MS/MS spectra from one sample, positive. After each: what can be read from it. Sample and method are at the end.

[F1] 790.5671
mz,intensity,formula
87.046,16,
88.044,11,
101.092,8,
125.022,10,C6H5O3+
126.000,9,
133.088,9,
177.108,9,
183.906,10,
184.073,100,
185.074,18,
221.140,8,
233.162,9,
264.269,8,C18H34N+
305.259,8,
335.918,8,
339.293,9,
364.832,8,
371.181,8,
383.254,8,
386.206,9,C19H33NO5P+
389.220,8,C23H34O3P+
391.207,11,
421.267,12,
444.243,9,
492.136,10,
589.668,10,
591.369,15,
595.106,9,
603.533,13,C39H71O4+ (loss of C7H10NO3P)
605.550,20,C39H73O4+ (loss of C7H8NO3P)
606.552,17,
632.983,11,
659.600,8,C43H79O4+ (loss of C3H2NO3P)
787.696,11,
788.637,9,
790.576,10,C46H81NO7P+ (precursor)
Call: Tentatively the lipid PC O-38:6;O (C46H82NO8P, [M+H-H2O]+). This scan alone may not settle the call. Estimated probability 0.61. Retention 7.7 min.

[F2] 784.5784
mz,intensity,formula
52.021,10,
145.082,9,
146.988,6,
147.984,7,
184.072,100,
185.073,15,
206.891,6,
216.087,6,C9H14NO5+
280.143,5,
283.311,8,
294.215,7,
307.238,10,
308.882,8,
355.326,6,
391.215,6,
399.324,7,C27H43O2+
406.948,8,
441.235,6,
476.292,6,
479.107,6,
492.237,10,
503.173,6,
533.383,5,
575.484,5,
586.332,5,
598.491,6,C35H69NO4P+ (loss of C9H14O4)
599.500,9,C39H67O4+ (loss of C5H16NO4P)
611.202,7,
647.588,12,
685.426,6,
685.603,6,
723.491,9,
723.533,6,C42H76O7P+ (loss of C2H7NO)
740.989,6,
780.514,9,
782.579,9,
Call: Tentatively the lipid PC 36:3 (C44H82NO8P, [M+H]+). This scan alone may not settle the call. Estimated probability 0.65. Retention 8.1 min.

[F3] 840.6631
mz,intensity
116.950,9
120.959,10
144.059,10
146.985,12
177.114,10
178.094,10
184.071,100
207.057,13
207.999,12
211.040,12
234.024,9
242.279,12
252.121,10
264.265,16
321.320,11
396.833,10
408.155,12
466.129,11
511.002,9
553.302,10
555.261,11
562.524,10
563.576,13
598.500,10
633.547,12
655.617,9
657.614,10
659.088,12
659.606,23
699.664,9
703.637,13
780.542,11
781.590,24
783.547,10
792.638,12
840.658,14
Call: Tentatively the lipid PC O-40:5 (C48H88NO7P, [M+NH4]+). What was isolated is the M+1 isotope of that ion. Estimated probability 0.62. Retention 8.7 min.

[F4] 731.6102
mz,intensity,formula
78.958,8,O3P+
85.093,6,
86.091,7,
119.082,8,C4H11N2O2+
141.156,6,
143.123,9,
157.117,9,
161.018,8,
161.077,9,
174.836,7,
184.072,100,
185.074,12,
186.083,7,
186.189,7,
194.998,9,
203.120,8,
207.058,7,
260.245,6,
265.159,7,C19H21O+
296.882,6,
332.133,7,
394.202,11,
411.747,8,
433.408,9,
450.969,7,
512.808,8,
528.932,10,
589.526,6,
591.518,6,C33H72N2O4P+ (loss of C8H12O2)
591.550,6,
592.545,12,
631.550,6,C36H76N2O4P+ (loss of C5H8O2)
661.481,7,
672.751,7,
673.637,10,
674.645,6,
Call: The ion is C41H84N2O6P+. This scan alone may not settle the call. Estimated probability 0.96. Retention 10.0 min.

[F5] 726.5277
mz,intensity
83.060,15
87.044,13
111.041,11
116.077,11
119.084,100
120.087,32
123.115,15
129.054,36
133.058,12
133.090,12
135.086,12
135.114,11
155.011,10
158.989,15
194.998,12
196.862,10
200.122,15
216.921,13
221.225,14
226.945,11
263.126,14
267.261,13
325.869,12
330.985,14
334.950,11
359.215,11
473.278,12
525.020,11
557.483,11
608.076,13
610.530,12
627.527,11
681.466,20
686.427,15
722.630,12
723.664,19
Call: Precursor loses C2H7N to 681.466. By mass alone: 87.044 C4H7O2+, 83.060 C4H7N2+. No confident formula. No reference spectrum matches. Retention 11.2 min.

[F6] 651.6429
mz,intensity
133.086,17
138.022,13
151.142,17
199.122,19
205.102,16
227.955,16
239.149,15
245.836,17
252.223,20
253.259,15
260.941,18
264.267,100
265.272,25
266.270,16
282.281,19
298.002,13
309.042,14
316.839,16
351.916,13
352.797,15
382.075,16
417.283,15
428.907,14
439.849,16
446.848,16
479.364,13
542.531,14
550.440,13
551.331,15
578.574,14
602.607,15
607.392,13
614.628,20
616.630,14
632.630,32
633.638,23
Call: Best ion formula, uncertain: C42H84NO3+. What was isolated is the M+1 isotope of that ion. Retention 11.5 min.

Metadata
Mass spectrometer: maXis
Run type: blank
Data set: 3D WinCF Tubes
MassIVE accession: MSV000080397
